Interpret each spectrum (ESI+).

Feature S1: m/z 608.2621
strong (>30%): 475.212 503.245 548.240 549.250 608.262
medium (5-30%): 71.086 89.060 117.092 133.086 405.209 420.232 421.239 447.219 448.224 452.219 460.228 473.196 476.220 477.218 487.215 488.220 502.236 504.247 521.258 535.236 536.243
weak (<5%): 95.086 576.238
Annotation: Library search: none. No confident formula. Losses from the precursor: C5H8O4 to 476.220. Fragments with one fitting formula: 133.086 C6H13O3+, 117.092 C6H13O2+, 89.060 C4H9O2+. It comes off at 906 s.

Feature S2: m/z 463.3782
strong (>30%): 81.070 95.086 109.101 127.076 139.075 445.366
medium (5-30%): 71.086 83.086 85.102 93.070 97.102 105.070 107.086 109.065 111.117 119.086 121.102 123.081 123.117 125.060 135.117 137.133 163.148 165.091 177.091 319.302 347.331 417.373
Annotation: Ion C29H51O4+, likely [M+H]+ of C29H50O4; structure open. Confidence 0.87. It comes off at 910 s.
Annotated peaks: 417.373 = C28H49O2+ loss of CH2O2; 177.091 = C11H13O2+; 165.091 = C10H13O2+; 163.148 = C12H19+; 139.075 = C8H11O2+; 137.133 = C10H17+; 135.117 = C10H15+; 127.076 = C7H11O2+; 125.060 = C7H9O2+; 123.117 = C9H15+; 123.081 = C8H11O+; 121.102 = C9H13+; 119.086 = C9H11+; 111.117 = C8H15+; 109.101 = C8H13+; 109.065 = C7H9O+; 107.086 = C8H11+; 105.070 = C8H9+; 97.102 = C7H13+; 95.086 = C7H11+; 93.070 = C7H9+; 85.102 = C6H13+; 83.086 = C6H11+; 81.070 = C6H9+; 71.086 = C5H11+
Candidates for C29H50O4 [M+H]+, with the chance of each: Alpha-Tocospiro A, CC(=O)C1(O)C(C)=C(C)C(=O)C12CCC(C)(CCCC(C)CCCC(C)CCCC(C)C)O2 (0.15); CC(=O)C12OC(C)(CCCC(C)CCCC(C)CCCC(C)C)CCC1(O)C(=O)C(C)=C2C (0.09); CC1=C(CCC(C)(O)CCCC(C)CCCC(C)CCCC(C)C)C(=O)C2(C)OC2(C)C1=O (0.05); CC1=C(C)C(=O)C2(C)OC(C)(CCCC(C)CCCC(C)CCCC(C)C)CCC2(O)C1=O (0.04); CC1=C(C)C(=O)C2(CCC(C)(O)CCCC(C)CCCC(C)CCCC(C)C)OC2(C)C1=O (0.04); something else (0.63)

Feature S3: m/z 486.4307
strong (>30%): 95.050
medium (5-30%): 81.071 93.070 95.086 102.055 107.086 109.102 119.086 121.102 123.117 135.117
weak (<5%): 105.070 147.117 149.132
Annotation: Ion formula probably C32H56NO2+. Confidence 0.83. It comes off at 916 s.
Annotated peaks: 149.132 = C11H17+; 147.117 = C11H15+; 135.117 = C10H15+; 123.117 = C9H15+; 121.102 = C9H13+; 119.086 = C9H11+; 109.102 = C8H13+; 107.086 = C8H11+; 105.070 = C8H9+; 95.086 = C7H11+; 95.050 = C6H7O+; 93.070 = C7H9+; 81.071 = C6H9+

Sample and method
Organism listed for the study: Streptomyces
Acquired on: Q Exactive
Extract: methanol
Data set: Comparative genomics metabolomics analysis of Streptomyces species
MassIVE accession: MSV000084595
